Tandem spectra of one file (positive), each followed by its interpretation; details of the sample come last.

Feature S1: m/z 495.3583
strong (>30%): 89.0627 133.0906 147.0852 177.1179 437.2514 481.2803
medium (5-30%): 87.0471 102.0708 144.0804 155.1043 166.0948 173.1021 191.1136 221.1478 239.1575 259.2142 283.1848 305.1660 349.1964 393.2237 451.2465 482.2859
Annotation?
By mass alone: 173.1021 C6H13N4O2+, 144.0804 C10H10N+. RT 6.2 min.

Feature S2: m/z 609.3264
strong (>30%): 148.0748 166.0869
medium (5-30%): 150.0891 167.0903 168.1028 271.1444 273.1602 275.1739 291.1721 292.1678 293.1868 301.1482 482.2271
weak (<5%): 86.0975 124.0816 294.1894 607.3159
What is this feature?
Ion C33H45N4O7+, likely [M+H]+ of C33H44N4O7; structure open. RT 4.7 min.

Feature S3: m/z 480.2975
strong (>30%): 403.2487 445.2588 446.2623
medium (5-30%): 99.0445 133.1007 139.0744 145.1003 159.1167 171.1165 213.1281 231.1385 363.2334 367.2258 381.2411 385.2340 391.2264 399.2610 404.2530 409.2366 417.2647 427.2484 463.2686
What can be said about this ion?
Losses from the precursor: NH3 to 463.2686, H2O + NH3 to 445.2588. By mass alone: 159.1167 C12H15+, 145.1003 C11H13+, 133.1007 C10H13+. RT 4.9 min.

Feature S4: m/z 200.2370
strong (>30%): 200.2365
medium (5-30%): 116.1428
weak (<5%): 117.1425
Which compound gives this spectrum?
Composition C13H30N+; not identified further. Likely class: Organonitrogen compounds. Confidence 1.00. RT 4.6 min.

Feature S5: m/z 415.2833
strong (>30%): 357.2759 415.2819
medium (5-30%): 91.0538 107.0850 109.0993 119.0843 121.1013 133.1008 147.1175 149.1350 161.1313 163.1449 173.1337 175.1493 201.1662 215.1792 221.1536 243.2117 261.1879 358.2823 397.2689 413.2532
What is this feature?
Likely ChenoDeoxyCholic acid, CC(CCC(=O)O)C1CCC2C3C(O)CC4CC(O)CCC4(C)C3CCC12C or a close isomer (C24H40O4, [M+Na]+). Confidence 0.89. RT 5.5 min.
Possible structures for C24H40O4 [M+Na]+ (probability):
- Deoxycholic acid, CC(CCC(=O)O)C1CCC2C3CCC4CC(O)CCC4(C)C3CC(O)C12C (0.30)
- ChenoDeoxyCholic acid, CC(CCC(=O)O)C1CCC2C3C(O)CC4CC(O)CCC4(C)C3CCC12C (0.06)
- CC(CCC(=O)O)C1CCC2C3CCC4CC(O)CCC4(C)C3C(O)CC12C (0.05)
- Hyodeoxycholic acid, CC(CCC(=O)O)C1CCC2C3CC(O)C4CC(O)CCC4(C)C3CCC12C (0.03)
- other (0.56)

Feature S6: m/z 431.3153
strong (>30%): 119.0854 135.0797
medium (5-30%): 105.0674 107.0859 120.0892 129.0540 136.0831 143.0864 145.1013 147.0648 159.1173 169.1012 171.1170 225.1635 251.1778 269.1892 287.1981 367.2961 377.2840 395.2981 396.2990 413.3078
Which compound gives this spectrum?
Ion C27H43O4+, likely [M+H]+ of C27H42O4; structure open. Confidence 0.79. RT 5.7 min.

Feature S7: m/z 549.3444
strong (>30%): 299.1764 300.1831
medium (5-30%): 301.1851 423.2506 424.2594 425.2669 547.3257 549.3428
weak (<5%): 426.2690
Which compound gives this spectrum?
Composition C32H45N4O4+; not identified further. A better scan would help confirm this. RT 4.6 min.

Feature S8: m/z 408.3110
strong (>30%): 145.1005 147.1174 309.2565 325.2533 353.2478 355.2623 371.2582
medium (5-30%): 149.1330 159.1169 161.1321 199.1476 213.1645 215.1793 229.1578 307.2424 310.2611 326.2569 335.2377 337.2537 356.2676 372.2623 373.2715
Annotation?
Composition C24H42NO4+; not identified further. Another ion of the same compound would help confirm this. RT 5.7 min.

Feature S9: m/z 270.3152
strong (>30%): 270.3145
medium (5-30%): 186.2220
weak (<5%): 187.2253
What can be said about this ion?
Composition C18H40N+; not identified further. Likely class: Organonitrogen compounds. Confidence 1.00. RT 6.0 min.

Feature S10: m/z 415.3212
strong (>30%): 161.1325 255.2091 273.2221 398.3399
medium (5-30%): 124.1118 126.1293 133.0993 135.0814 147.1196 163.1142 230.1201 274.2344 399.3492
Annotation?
Composition C27H43O3+; not identified further. A better scan would help confirm this. Some main peaks are unassigned, so the spectrum may be mixed. RT 5.0 min.

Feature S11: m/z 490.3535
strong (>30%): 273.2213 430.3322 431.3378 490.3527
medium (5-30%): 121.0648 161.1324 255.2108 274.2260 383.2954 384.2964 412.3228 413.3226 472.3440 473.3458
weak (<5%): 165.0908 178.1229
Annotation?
Composition C29H48NO5+; not identified further. RT 4.7 min.

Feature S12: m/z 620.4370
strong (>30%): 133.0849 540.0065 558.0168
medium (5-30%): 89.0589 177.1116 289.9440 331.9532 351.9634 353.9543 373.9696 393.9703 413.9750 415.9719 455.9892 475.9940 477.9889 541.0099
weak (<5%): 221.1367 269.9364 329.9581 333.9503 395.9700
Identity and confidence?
Ion formula probably C32H62NO10+. The call may need more than this one scan. Some main peaks are unassigned, so the spectrum may be mixed. RT 6.1 min.

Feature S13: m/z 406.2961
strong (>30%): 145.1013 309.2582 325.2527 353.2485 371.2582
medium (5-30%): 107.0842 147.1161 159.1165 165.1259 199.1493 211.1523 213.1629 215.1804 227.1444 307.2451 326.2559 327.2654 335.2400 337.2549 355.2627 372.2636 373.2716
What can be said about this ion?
Ion C24H40NO4+, likely [M+NH4]+ of C24H36O4; structure open. Likely class: Steroids and steroid derivatives. Confidence 0.85. RT 5.7 min.
Possible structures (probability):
- 3,12-Diketocholanic acid, CC(CCC(=O)O)C1CCC2C3CCC4CC(=O)CCC4(C)C3CC(=O)C12C as [M+NH4]+ (0.49)
- CC(CCC(N)=O)C1CCC2C3C(O)CC4CC(O)CCC4(C)C3CC(=O)C12C as [M+H]+ (0.04)
- 7,12-Dioxo-5beta-cholan-24-oic acid, CC(CCC(=O)O)C1CCC2C3C(=O)CC4CCCCC4(C)C3CC(=O)C12C as [M+NH4]+ (0.03)
- other (0.44)

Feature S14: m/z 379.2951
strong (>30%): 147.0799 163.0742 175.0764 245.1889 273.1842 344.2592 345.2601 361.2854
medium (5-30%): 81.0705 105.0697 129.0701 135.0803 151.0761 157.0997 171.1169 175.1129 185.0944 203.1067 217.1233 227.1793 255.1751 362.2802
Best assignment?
Ion formula probably C22H39N2O3+. RT 4.8 min.

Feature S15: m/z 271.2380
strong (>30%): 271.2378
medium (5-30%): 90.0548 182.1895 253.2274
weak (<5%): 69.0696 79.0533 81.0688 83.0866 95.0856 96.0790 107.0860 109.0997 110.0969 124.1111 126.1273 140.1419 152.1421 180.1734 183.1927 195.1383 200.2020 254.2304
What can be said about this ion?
Ion formula probably C15H31N2O2+. Confidence 0.69. RT 4.9 min.

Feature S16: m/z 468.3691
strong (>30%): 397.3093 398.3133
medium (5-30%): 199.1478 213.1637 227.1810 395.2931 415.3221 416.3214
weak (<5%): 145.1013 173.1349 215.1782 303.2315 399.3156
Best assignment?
Likely trihydroxycholestanoic acid, CC(CCCC(C)C1CCC2C3C(O)CC4CC(O)CCC4(C)C3CC(O)C12C)C(=O)O or a close isomer (C27H46O5, [M+NH4]+). Likely class: Steroids and steroid derivatives. A better scan would help confirm this. Confidence 0.76. RT 6.0 min.
Possible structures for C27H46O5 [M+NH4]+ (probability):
- trihydroxycholestanoic acid, CC(CCCC(C)C1CCC2C3C(O)CC4CC(O)CCC4(C)C3CC(O)C12C)C(=O)O (0.10)
- CCCC1C(O)C2C(CC(O)C3(C)C(C(C)CCC(=O)O)CCC23)C2(C)CCC(O)CC12 (0.06)
- 1beta,3alpha,7alpha-trihydroxy-5beta-cholestan-26-oic acid, CC(CCCC(C)C1CCC2C3C(O)CC4CC(O)CC(O)C4(C)C3CCC12C)C(=O)O (0.05)
- CC(CCCC(C)C1CC(O)C2C3C(O)CC4CC(O)CCC4(C)C3CCC12C)C(=O)O (0.04)
- other (0.75)

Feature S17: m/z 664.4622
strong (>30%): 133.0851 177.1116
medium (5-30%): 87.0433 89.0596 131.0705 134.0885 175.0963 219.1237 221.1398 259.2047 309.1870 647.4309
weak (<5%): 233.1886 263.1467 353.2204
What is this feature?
Ion formula probably C34H66NO11+. Confidence 0.69. RT 6.1 min.
Possible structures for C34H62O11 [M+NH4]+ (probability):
- Oxtoxynol-10, CC(C)(C)CC(C)(C)c1ccc(OCCOCCOCCOCCOCCOCCOCCOCCOCCOCCO)cc1 (0.35)
- CCCCCCCCc1ccc(OCCOCCOCCOCCOCCOCCOCCOCCOCCOCCO)cc1 (0.08)
- CCCCCCCCc1ccccc1OCCOCCOCCOCCOCCOCCOCCOCCOCCOCCO (0.06)
- CC(C)(C)c1ccc(OCCOCCOCCOCCOCCOCCOCCOCCOCCOCCO)c(C(C)(C)C)c1 (0.06)
- CCCCCC(C)(C)c1ccc(OCCOCCOCCOCCOCCOCCOCCOCCOCCOCCO)cc1 (0.05)
- other (0.40)

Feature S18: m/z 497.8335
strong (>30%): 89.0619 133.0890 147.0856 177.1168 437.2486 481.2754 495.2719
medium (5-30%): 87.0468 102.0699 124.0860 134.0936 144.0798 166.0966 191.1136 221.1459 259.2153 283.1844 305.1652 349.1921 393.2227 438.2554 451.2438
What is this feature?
By mass alone: 166.0966 C8H12N3O+, 144.0798 C10H10N+, 124.0860 C6H10N3+. RT 6.2 min.

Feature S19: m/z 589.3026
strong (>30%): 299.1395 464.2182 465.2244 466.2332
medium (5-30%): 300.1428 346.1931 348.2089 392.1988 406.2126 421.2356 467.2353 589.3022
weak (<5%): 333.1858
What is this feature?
Ion C33H41N4O6+, likely [M+H]+ of C33H40N4O6; structure open. Likely class: Tetrapyrroles and derivatives. Confidence 0.86. RT 4.6 min.
Possible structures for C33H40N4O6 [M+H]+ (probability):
- CC=C1C(=CC2=NC(=Cc3[nH]c(CC4NC(=O)C(CC)=C4C)c(C)c3CCC(=O)O)C(CCC(=O)O)=C2C)NC(=O)C1C (in silico) (0.13)
- other (0.87)

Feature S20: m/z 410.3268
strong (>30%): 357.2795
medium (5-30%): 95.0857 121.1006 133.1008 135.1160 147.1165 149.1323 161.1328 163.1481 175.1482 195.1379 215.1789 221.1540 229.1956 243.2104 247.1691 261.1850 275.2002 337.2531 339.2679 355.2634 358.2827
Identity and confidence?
Composition C24H44NO4+; not identified further. RT 5.9 min.

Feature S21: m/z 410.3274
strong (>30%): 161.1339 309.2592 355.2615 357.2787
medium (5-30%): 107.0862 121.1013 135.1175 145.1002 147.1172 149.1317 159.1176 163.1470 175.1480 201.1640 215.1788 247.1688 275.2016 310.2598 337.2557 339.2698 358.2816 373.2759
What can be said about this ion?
Ion C24H44NO4+, likely [M+NH4]+ of C24H40O4; structure open. RT 5.6 min.

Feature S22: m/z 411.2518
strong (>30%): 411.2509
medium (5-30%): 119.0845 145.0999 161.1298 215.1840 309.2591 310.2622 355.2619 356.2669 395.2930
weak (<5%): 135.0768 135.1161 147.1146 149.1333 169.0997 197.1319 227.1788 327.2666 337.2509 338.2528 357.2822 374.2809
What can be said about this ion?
Ion C24H36NaO4+, likely [M+Na]+ of C24H36O4; structure open. Likely class: Steroids and steroid derivatives. A better scan would help confirm this. Confidence 0.80. RT 5.7 min.
Possible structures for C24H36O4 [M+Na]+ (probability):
- 3,12-Diketocholanic acid, CC(CCC(=O)O)C1CCC2C3CCC4CC(=O)CCC4(C)C3CC(=O)C12C (0.32)
- 7alpha-hydroxy-3-oxochol-4-en-24-oate, CC(CCC(=O)O)C1CCC2C3C(O)CC4=CC(=O)CCC4(C)C3CCC12C (0.13)
- 3,6-Diketocholanic acid, CC(CCC(=O)O)C1CCC2C3CC(=O)C4CC(=O)CCC4(C)C3CCC12C (0.07)
- CC(CCC(=O)O)C1CC(=O)C2=C3CCC4CC(O)CCC4(C)C3CCC21C (0.04)
- other (0.44)

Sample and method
Organism: Homo sapiens
Mass spectrometer: maXis
Preparation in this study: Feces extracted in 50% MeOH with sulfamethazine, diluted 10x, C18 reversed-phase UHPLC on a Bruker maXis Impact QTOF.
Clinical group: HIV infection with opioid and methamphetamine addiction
Method: C18 RP-UHPLC, Bruker maXis Impact
Material: feces
Extract: 50% methanol
Treatment: with buffer
Title: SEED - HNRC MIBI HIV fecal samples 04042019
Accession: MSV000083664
